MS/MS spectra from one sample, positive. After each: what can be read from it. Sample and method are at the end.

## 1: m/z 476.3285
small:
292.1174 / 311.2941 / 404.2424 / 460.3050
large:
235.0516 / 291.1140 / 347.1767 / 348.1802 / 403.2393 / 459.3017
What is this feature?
Tentatively bis(2,4-ditert-butylphenyl) hydrogen phosphite, CC(C)(C)c1ccc(OP(O)Oc2ccc(C(C)(C)C)cc2C(C)(C)C)c(C(C)(C)C)c1 (C28H43O3P, [M+NH4]+). Estimated probability 0.58. Eluted at 365 s.
Peaks: 235.0516: C12H12O3P+; 291.1140: C16H20O3P+; 347.1767: C20H28O3P+; 403.2393: C24H36O3P+; 459.3017: C28H44O3P+
Possible structures for C28H43O3P [M+NH4]+ (probability): bis(2,4-ditert-butylphenyl) hydrogen phosphite, CC(C)(C)c1ccc(OP(O)Oc2ccc(C(C)(C)C)cc2C(C)(C)C)c(C(C)(C)C)c1 (58%); not listed (42%)

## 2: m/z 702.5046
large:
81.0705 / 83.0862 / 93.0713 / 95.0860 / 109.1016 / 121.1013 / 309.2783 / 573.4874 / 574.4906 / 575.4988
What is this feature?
Ion formula probably C38H73NO8P+. Estimated probability 0.68. Eluted at 364 s.
Peaks: 81.0705: C6H9+; 83.0862: C6H11+; 95.0860: C7H11+; 109.1016: C8H13+; 121.1013: C9H13+; 309.2783: C20H37O2+; 573.4874: C37H65O4+
Possible structures for C38H69O8P [M+NH4]+ (probability): CCC=CCC=CCC=CCCCCCCCC(=O)OC(COC(=O)CCCCCCCCCCCCCCC)COP(=O)(O)OC (13%); not listed (87%)

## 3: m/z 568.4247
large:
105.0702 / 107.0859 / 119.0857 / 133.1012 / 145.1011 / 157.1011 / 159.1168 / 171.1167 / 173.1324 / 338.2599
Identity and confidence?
Small ions: 173.1324 C13H17+, 171.1167 C13H15+, 159.1168 C12H15+, 157.1011 C12H13+, 145.1011 C11H13+, 133.1012 C10H13+, 119.0857 C9H11+, 107.0859 C8H11+, 105.0702 C8H9+. No confident formula. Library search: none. Eluted at 361 s.

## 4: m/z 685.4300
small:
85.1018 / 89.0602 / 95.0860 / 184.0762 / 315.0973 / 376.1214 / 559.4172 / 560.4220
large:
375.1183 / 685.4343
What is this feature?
Small ions: 95.0860 C7H11+, 89.0602 C4H9O2+, 85.1018 C6H13+. Possible markers: 89.0602 (polyethylene glycol unit). No confident formula. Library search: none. Eluted at 363 s.

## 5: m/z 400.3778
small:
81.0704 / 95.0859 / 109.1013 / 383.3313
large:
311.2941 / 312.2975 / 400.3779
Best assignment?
Tentatively 2-hydroxyethyl-dimethyl-(2-octadecanoyloxyethyl)azanium, CCCCCCCCCCCCCCCCCC(=O)OCC[N+](C)(C)CCO or a related isomer (C24H50NO3, [M]+). Estimated probability 0.58. Eluted at 366 s.
Peaks: 95.0859: C7H11+; 311.2941: C20H39O2+; 400.3779: C24H50NO3+ precursor
Possible structures for C24H50NO3 [M]+ (probability): 2-hydroxyethyl-dimethyl-(2-octadecanoyloxyethyl)azanium, CCCCCCCCCCCCCCCCCC(=O)OCC[N+](C)(C)CCO (58%); not listed (42%)

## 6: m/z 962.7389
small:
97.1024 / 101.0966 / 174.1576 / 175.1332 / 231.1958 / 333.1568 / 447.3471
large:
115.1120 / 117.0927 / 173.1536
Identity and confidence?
Ion formula probably C49H104NO16+. Estimated probability 0.50. Eluted at 360 s.
Peaks: 101.0966: C6H13O+; 115.1120: C7H15O+; 173.1536: C10H21O2+; 175.1332: C9H19O3+; 231.1958: C13H27O3+; 447.3471: C28H47O4+
Possible structures for C49H100O16 [M+NH4]+ (probability): CCCCOCC(C)OCC(C)OCC(C)OCC(C)OCC(C)OCC(C)OCC(C)OCC(C)OCC(C)OCC(C)OCC(C)OCC(C)OCC(C)OCC(C)OCC(C)O (in silico) (13%); not listed (87%)

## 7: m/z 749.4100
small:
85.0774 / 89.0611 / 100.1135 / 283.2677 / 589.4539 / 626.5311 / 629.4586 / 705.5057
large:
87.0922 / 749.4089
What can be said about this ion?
Small ions: 87.0922 C4H11N2+. No confident formula. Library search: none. Eluted at 367 s.

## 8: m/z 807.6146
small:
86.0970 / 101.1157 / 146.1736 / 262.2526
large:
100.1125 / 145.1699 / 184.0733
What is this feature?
Small ions: 145.1699 C8H21N2+, 100.1125 C6H14N+. No confident formula. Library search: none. Eluted at 364 s.

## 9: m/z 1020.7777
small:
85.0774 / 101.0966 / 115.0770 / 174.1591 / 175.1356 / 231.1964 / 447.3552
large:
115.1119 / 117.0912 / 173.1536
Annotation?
Ion formula probably C52H110NO17+. Estimated probability 0.64. Eluted at 367 s.
Peaks: 101.0966: C6H13O+; 115.1119: C7H15O+; 117.0912: C6H13O2+; 173.1536: C10H21O2+; 231.1964: C13H27O3+
Possible structures for C52H106O17 [M+NH4]+ (probability): CCCCOCC(C)OCC(C)OCC(C)OCC(C)OCC(C)OCC(C)OCC(C)OCC(C)OCC(C)OCC(C)OCC(C)OCC(C)OCC(C)OCC(C)OCC(C)OCC(C)O (48%); not listed (52%)

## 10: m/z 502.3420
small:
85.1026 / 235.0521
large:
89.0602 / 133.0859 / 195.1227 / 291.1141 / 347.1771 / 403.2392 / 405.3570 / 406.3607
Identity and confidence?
Tentatively CCCCCCCCCCCCCCCOCCOCCOCCOCCOS(=O)(=O)O or a related isomer (C23H48O8S, [M+NH4]+). This scan alone may not settle the call. Estimated probability 0.57. Eluted at 363 s.
Peaks: 89.0602: C4H9O2+; 133.0859: C6H13O3+; 195.1227: C8H19O5+; 405.3570: C23H49O5+
Possible structures for C23H48O8S [M+NH4]+ (probability): CCCCCCCCCCCCCCCOCCOCCOCCOCCOS(=O)(=O)O (57%); not listed (43%)

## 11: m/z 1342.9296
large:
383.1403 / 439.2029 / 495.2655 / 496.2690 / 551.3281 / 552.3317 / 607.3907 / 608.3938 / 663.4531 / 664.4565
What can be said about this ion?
Ion formula probably C84H130NO8P2+. This ion alone may not settle the call. Some main peaks are unassigned, so the spectrum may be mixed. Eluted at 360 s.

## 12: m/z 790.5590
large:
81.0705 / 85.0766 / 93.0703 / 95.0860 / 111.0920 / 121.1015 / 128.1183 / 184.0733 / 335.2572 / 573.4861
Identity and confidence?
Ion formula probably C42H81NO10P+. This scan alone may not settle the call. Eluted at 366 s.

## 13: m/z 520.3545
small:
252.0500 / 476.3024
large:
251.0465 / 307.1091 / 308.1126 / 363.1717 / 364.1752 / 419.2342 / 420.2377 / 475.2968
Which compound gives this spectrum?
Tentatively bis(2,4-ditert-butylphenyl) ethyl phosphate, CCOP(=O)(Oc1ccc(C(C)(C)C)cc1C(C)(C)C)Oc1ccc(C(C)(C)C)cc1C(C)(C)C (C30H47O4P, [M+NH4]+). Estimated probability 0.67. Eluted at 370 s.
Peaks: 251.0465: C12H12O4P+; 307.1091: C16H20O4P+; 363.1717: C20H28O4P+; 419.2342: C24H36O4P+; 475.2968: C28H44O4P+
Possible structures for C30H47O4P [M+NH4]+ (probability): bis(2,4-ditert-butylphenyl) ethyl phosphate, CCOP(=O)(Oc1ccc(C(C)(C)C)cc1C(C)(C)C)Oc1ccc(C(C)(C)C)cc1C(C)(C)C (67%); not listed (33%)

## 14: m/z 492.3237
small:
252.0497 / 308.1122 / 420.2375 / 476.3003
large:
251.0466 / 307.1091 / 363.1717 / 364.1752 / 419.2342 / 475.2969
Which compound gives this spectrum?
Tentatively bis(2,4-ditert-butylphenyl) hydrogen phosphate, CC(C)(C)c1ccc(OP(=O)(O)Oc2ccc(C(C)(C)C)cc2C(C)(C)C)c(C(C)(C)C)c1 (C28H43O4P, [M+NH4]+). Estimated probability 0.64. Eluted at 370 s.
Peaks: 251.0466: C12H12O4P+; 307.1091: C16H20O4P+; 363.1717: C20H28O4P+; 419.2342: C24H36O4P+; 475.2969: C28H44O4P+
Possible structures for C28H43O4P [M+NH4]+ (probability): bis(2,4-ditert-butylphenyl) hydrogen phosphate, CC(C)(C)c1ccc(OP(=O)(O)Oc2ccc(C(C)(C)C)cc2C(C)(C)C)c(C(C)(C)C)c1 (64%); bis(2,6-ditert-butylphenyl) hydrogen phosphate, CC(C)(C)c1cccc(C(C)(C)C)c1OP(=O)(O)Oc1c(C(C)(C)C)cccc1C(C)(C)C (4%); bis(3,5-ditert-butylphenyl) hydrogen phosphate, CC(C)(C)c1cc(OP(=O)(O)Oc2cc(C(C)(C)C)cc(C(C)(C)C)c2)cc(C(C)(C)C)c1 (3%); not listed (29%)

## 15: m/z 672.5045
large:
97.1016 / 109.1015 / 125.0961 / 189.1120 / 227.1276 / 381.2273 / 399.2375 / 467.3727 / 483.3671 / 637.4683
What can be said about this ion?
Ion formula probably C37H70NO9+. Eluted at 368 s.
Peaks: 97.1016: C7H13+; 109.1015: C8H13+; 125.0961: C8H13O+; 189.1120: C9H17O4+; 227.1276: C12H19O4+; 399.2375: C21H35O7+; 467.3727: C28H51O5+; 483.3671: C28H51O6+; 637.4683: C37H65O8+

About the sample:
Sample origin: Zea mays
Acquired on: Q-Exactive
Study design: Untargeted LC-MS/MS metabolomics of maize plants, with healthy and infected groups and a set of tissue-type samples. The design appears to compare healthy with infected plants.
Method: Q-Exactive LC-MS/MS
Health: infected
Data set: 3D-Maize I
